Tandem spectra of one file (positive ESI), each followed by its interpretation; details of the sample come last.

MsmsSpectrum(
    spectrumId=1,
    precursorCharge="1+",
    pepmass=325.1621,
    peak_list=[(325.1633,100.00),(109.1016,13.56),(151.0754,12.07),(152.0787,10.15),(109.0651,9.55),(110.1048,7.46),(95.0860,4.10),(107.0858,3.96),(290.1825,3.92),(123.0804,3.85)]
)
Best ion formula, uncertain: C15H26NaO6+. This ion alone may not settle the call. Elutes at 7.8 min.
Fragment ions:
- 95.0860 = C7H11+
- 107.0858 = C8H11+
- 109.0651 = C7H9O+
- 109.1016 = C8H13+
- 123.0804 = C8H11O+
- 151.0754 = C9H11O2+
- 325.1633 = C15H26NaO6+ (precursor)

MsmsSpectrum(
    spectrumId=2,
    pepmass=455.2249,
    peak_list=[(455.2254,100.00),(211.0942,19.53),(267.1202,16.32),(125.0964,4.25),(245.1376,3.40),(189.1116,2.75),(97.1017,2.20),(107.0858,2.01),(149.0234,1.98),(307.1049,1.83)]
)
Best ion formula, uncertain: C21H36NaO9+. Elutes at 7.7 min.
Fragment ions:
- 97.1017 = C7H13+
- 107.0858 = C8H11+
- 125.0964 = C8H13O+
- 149.0234 = C8H5O3+
- 189.1116 = C9H17O4+
- 211.0942 = C9H16NaO4+
- 267.1202 = C12H20NaO5+
- 455.2254 = C21H36NaO9+ (precursor)

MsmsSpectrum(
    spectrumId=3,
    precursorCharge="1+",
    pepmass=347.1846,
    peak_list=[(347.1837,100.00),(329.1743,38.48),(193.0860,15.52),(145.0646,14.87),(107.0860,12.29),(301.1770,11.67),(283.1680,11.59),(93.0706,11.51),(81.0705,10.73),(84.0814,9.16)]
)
Neutral losses: H2O to 329.1743. Small ions: 107.0860 C8H11+, 84.0814 C5H10N+, 81.0705 C6H9+. Formula: undetermined. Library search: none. Elutes at 7.8 min.

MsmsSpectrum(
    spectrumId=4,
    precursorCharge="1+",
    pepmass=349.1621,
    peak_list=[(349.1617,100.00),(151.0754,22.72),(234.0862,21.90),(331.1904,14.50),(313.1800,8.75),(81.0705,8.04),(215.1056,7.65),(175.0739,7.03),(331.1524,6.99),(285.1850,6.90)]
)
Neutral losses: H2O to 331.1524. Small ions: 81.0705 C6H9+. Formula: undetermined. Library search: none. Elutes at 7.9 min.

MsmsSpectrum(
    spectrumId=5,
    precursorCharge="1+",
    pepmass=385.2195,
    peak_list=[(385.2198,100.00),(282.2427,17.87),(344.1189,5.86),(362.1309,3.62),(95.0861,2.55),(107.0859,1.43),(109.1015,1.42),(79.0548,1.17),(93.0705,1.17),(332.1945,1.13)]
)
Small ions: 109.1015 C8H13+, 107.0859 C8H11+, 95.0861 C7H11+, 93.0705 C7H9+, 79.0548 C6H7+. Formula: undetermined. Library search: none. Elutes at 7.9 min.

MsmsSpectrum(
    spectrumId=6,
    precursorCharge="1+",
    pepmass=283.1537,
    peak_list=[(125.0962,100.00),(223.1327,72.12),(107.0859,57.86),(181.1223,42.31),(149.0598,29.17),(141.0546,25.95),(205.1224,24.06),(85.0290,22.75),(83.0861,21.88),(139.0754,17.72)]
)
Likely formula C15H22O5 ([M+H]+, ion C15H23O5+). Elutes at 7.8 min.
Fragment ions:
- 83.0861 = C6H11+
- 85.0290 = C4H5O2+
- 107.0859 = C8H11+
- 125.0962 = C8H13O+
- 139.0754 = C8H11O2+
- 141.0546 = C7H9O3+
- 149.0598 = C9H9O2+
- 181.1223 = C11H17O2+
- 205.1224 = C13H17O2+
- 223.1327 = C13H19O3+

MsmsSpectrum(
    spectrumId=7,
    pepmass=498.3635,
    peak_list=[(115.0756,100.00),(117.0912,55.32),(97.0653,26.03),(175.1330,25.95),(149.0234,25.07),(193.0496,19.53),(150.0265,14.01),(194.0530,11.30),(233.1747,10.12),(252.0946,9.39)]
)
Likely formula C24H48O9 ([M+NH4]+, ion C24H52NO9+). This scan alone may not settle the call. Elutes at 8.0 min.
Fragment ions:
- 97.0653 = C6H9O+
- 115.0756 = C6H11O2+
- 117.0912 = C6H13O2+
- 149.0234 = C8H5O3+
- 175.1330 = C9H19O3+
- 193.0496 = C10H9O4+
- 233.1747 = C12H25O4+

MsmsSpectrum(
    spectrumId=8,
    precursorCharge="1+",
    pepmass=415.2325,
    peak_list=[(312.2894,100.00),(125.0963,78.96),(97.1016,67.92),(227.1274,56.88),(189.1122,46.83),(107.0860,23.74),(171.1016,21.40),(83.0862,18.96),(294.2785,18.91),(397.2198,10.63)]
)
Likely formula C21H34O8 ([M+H]+, ion C21H35O8+). Elutes at 8.0 min.
Fragment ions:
- 83.0862 = C6H11+
- 97.1016 = C7H13+
- 107.0860 = C8H11+
- 125.0963 = C8H13O+
- 171.1016 = C9H15O3+
- 189.1122 = C9H17O4+
- 227.1274 = C12H19O4+

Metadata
Source given for the study: environmental samples
Mass spectrometer: Q Exactive
Preparation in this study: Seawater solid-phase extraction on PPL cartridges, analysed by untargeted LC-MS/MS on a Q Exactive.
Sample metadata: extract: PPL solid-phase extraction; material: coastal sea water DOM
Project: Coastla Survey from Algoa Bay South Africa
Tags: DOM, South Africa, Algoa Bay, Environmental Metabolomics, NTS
